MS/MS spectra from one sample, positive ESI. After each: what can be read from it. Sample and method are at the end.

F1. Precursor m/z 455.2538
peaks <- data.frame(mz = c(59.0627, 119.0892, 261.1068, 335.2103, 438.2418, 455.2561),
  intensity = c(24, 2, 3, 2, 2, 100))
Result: Composition C26H35N2O5+; not identified further. This ion alone may not settle the call. Retention time: 58 s.

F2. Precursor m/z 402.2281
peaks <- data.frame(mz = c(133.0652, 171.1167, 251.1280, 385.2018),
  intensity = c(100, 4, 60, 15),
  label = c("C9H9O+", "C13H15+", "C14H19O4+", "C23H29O5+"))
Result: Ion formula probably C23H32NO5+. Retention time: 58 s.

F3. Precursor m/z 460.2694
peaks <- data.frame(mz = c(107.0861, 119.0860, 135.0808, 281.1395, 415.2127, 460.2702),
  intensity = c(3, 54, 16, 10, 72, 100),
  label = c(NA, "C9H11+", "C9H11O+", "C15H21O5+", "C24H31O6+", "precursor"))
Result: Ion formula probably C26H38NO6+. Retention time: 38 s.

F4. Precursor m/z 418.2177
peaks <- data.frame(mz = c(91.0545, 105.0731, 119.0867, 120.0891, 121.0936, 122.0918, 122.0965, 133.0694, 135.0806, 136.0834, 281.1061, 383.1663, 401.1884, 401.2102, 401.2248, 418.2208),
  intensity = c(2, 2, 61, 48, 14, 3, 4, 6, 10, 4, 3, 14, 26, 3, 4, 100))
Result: By mass alone: 119.0867 C9H11+. Ranked ion formulas (unconfirmed): C22H32N3O3S+ 0.12. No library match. Retention time: 38 s.

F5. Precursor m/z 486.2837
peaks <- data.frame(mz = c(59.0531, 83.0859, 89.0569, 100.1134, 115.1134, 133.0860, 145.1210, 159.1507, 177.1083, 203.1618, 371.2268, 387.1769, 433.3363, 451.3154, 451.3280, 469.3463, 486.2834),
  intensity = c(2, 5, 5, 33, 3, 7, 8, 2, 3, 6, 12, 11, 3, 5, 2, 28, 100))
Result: By mass alone: 100.1134 C6H14N+, 83.0859 C6H11+. Formula: undetermined. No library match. Retention time: 36 s.

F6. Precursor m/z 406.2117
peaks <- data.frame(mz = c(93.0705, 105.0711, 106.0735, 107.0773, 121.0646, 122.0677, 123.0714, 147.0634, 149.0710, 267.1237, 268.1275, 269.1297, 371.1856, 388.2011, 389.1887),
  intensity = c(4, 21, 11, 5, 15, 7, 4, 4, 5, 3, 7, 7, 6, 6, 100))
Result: By mass alone: 105.0711 C8H9+. Ranked ion formulas (unconfirmed): C21H29FN3O4+ 0.28. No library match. Retention time: 35 s.

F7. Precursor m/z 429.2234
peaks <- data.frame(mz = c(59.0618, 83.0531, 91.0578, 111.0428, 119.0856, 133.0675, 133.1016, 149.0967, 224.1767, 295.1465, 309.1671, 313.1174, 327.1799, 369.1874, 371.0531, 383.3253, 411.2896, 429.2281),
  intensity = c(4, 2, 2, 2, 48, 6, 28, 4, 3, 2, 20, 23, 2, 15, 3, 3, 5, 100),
  label = c(NA, NA, NA, NA, "C9H11+", NA, "C10H13+", "C10H13O+", NA, NA, NA, NA, "C17H27O6+", NA, NA, NA, NA, "precursor"))
Result: Ion formula probably C25H33O6+. This scan alone may not settle the call. Retention time: 48 s.
Candidates for C25H32O6 [M+H]+, with the chance of each: Cc1ccc(C2OC3COC(c4ccc(C(C)C)cc4)OC3C(C(O)CO)O2)cc1C (0.07); Cc1ccc(C2OCC3OC(c4ccc(C(C)C)cc4)OC(C(O)CO)C3O2)cc1C (0.04); other (0.89)

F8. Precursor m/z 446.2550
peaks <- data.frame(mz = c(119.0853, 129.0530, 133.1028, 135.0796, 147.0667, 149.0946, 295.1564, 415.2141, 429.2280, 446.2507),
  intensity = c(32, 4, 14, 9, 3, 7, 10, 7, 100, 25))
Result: Losses from the precursor: NH3 to 429.2280. By mass alone: 119.0853 C9H11+. Formula: undetermined. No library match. Retention time: 54 s.

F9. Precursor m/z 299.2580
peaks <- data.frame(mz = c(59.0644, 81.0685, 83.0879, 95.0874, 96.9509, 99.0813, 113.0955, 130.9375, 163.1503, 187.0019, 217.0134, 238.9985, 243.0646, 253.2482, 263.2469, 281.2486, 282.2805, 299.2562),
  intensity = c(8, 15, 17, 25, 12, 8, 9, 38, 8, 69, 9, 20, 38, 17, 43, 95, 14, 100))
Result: Composition C18H35O3+; not identified further. This scan alone may not settle the call. Retention time: 68 s.

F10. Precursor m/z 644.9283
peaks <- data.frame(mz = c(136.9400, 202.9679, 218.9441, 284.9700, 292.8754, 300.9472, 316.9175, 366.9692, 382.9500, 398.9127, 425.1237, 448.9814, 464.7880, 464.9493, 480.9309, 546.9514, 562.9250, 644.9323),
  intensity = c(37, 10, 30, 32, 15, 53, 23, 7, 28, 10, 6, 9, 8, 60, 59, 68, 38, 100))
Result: Reads as inorganic or metal-containing ion. Retention time: 29 s.

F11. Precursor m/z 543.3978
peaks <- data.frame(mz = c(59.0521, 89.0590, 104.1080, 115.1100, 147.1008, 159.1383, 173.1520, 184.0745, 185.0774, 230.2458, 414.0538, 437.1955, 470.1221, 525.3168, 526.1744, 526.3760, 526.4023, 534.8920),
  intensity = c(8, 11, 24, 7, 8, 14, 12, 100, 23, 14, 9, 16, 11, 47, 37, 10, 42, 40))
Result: By mass alone: 104.1080 C5H14NO+, 89.0590 C4H9O2+. Commonly read as 104.1080 (choline), though other structures fit. Formula: undetermined. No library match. Retention time: 67 s.

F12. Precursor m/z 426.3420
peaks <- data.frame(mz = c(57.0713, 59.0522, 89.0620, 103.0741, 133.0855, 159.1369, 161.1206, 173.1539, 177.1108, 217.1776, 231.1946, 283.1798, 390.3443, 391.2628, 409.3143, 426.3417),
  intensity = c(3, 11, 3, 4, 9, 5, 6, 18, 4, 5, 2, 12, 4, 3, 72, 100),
  label = c(NA, NA, NA, NA, "C6H13O3+", NA, NA, "C10H21O2+", NA, NA, NA, NA, NA, NA, "C21H45O7+", "precursor"))
Result: C21H48NO7+; most likely C21H44O7 as [M+NH4]+. No structure assigned. Likely class: Organooxygen compounds. This scan alone may not settle the call. Retention time: 53 s.
Candidates for C21H44O7 [M+NH4]+, with the chance of each: CCCCCCCCCOCCOCCOCCOCCOCCOCCO (0.36); other (0.64)

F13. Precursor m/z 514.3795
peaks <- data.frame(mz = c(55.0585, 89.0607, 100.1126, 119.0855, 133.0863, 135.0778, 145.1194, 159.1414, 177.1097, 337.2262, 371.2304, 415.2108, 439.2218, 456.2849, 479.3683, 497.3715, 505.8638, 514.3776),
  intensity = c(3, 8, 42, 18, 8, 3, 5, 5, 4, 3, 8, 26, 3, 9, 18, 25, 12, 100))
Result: By mass alone: 119.0855 C9H11+, 100.1126 C6H14N+, 89.0607 C4H9O2+. Commonly read as 89.0607 (polyethylene glycol unit), though other structures fit. Formula: undetermined. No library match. Retention time: 59 s.

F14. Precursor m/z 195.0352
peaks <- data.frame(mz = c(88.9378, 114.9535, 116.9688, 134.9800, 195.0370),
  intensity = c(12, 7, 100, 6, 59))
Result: Reads as inorganic or metal-containing ion. Retention time: 65 s.

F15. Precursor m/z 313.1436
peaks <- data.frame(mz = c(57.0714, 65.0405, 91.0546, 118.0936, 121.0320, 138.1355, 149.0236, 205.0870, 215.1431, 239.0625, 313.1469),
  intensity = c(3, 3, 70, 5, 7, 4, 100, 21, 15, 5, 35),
  label = c(NA, NA, "C7H7+", NA, NA, NA, "C8H5O3+", "C12H13O3+", "C15H19O+", NA, "precursor"))
Result: [M+H]+ of C19H20O4; probably Benzyl butyl phthalate, CCCCOC(=O)c1ccccc1C(=O)OCc1ccccc1 or a near isomer. Likely class: Benzene and substituted derivatives. Retention time: 68 s.
Candidates for C19H20O4 [M+H]+, with the chance of each: Benzyl butyl phthalate, CCCCOC(=O)c1ccccc1C(=O)OCc1ccccc1 (0.47); other (0.53)

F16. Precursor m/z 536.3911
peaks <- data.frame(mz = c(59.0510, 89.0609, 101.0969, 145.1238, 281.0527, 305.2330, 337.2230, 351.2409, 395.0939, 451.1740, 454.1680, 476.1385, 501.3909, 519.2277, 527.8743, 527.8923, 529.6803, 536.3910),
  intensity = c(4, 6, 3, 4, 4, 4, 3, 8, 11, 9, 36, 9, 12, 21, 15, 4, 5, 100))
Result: By mass alone: 145.1238 C8H17O2+, 101.0969 C6H13O+, 89.0609 C4H9O2+. Commonly read as 89.0609 (polyethylene glycol unit), though other structures fit. Formula: undetermined. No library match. Retention time: 54 s.

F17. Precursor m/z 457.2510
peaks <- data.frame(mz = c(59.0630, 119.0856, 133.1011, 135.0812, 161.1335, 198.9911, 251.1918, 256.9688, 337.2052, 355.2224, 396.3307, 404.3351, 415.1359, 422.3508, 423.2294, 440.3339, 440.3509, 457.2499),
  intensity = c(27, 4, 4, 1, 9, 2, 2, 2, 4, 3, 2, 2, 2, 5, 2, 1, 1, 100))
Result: By mass alone: 161.1335 C12H17+, 133.1011 C10H13+, 119.0856 C9H11+. Formula: undetermined. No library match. Retention time: 58 s.

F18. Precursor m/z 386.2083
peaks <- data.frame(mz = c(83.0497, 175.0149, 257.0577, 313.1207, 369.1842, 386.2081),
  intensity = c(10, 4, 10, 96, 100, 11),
  label = c("C5H7O+", "C6H8O4P+", "C11H14O5P+", "C15H22O5P+", "C19H30O5P+", "precursor"))
Result: Ion formula probably C19H33NO5P+. Retention time: 53 s.

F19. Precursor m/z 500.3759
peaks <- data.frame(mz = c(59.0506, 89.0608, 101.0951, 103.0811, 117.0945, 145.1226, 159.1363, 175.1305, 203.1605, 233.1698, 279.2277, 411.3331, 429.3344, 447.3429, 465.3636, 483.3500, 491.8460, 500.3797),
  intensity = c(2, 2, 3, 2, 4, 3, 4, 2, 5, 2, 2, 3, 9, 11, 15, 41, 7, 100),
  label = c(NA, "C4H9O2+", "C6H13O+", NA, NA, "C8H17O2+", NA, NA, NA, NA, NA, NA, NA, NA, NA, "C24H51O9+", NA, "precursor"))
Result: Ion formula probably C24H54NO9+. This scan alone may not settle the call. Retention time: 36 s.

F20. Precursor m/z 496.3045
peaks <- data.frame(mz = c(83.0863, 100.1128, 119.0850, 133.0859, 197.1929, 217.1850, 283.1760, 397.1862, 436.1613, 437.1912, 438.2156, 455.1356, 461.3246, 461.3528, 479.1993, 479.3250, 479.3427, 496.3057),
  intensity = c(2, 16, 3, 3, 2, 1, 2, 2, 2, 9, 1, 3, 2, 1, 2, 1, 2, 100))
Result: By mass alone: 100.1128 C6H14N+, 83.0863 C6H11+. Formula: undetermined. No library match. Retention time: 57 s.

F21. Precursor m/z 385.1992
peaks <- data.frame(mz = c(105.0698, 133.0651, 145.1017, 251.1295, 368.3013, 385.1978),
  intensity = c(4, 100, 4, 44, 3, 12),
  label = c(NA, "C9H9O+", NA, "C14H19O4+", NA, "precursor"))
Result: C23H29O5+; most likely C23H28O5 as [M+H]+. No structure assigned. Retention time: 60 s.

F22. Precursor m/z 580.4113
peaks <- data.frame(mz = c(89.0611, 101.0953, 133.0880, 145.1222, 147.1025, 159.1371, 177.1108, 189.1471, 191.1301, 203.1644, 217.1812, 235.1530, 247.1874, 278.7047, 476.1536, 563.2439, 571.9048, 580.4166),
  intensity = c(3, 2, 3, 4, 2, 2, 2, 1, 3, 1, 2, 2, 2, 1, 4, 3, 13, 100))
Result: By mass alone: 147.1025 C7H15O3+, 89.0611 C4H9O2+. Commonly read as 89.0611 (polyethylene glycol unit), though other structures fit. Formula: undetermined. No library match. Retention time: 44 s.

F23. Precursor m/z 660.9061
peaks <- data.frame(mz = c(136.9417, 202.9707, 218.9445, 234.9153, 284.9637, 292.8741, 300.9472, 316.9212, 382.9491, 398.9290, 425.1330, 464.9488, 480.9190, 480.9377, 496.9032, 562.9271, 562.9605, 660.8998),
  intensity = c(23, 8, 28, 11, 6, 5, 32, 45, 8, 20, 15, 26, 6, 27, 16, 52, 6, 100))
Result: Reads as inorganic or metal-containing ion. Retention time: 29 s.

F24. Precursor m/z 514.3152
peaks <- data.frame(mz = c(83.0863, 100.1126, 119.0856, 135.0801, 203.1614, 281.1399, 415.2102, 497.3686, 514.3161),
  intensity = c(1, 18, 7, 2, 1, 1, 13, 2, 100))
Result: Ranked ion formulas (unconfirmed): C30H44NO6+ 0.57. If C30H44NO6+: assigned ions: 415.2102 C24H31O6+, 281.1399 C15H21O5+, 135.0801 C9H11O+, 119.0856 C9H11+, 100.1126 C6H14N+, 83.0863 C6H11+. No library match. Retention time: 39 s.

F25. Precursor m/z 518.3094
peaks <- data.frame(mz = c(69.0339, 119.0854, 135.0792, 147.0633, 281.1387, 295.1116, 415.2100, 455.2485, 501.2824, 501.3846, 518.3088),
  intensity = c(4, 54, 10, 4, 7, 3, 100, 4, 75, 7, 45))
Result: Losses from the precursor: NH3 to 501.2824. By mass alone: 119.0854 C9H11+. Formula: undetermined. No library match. Retention time: 54 s.

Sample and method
Species: Homo sapiens
Clinical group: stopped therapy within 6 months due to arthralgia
Time: baseline
Method: positive mode
Material: serum
Treatment: before aromatase inhibitor therapy
Dataset: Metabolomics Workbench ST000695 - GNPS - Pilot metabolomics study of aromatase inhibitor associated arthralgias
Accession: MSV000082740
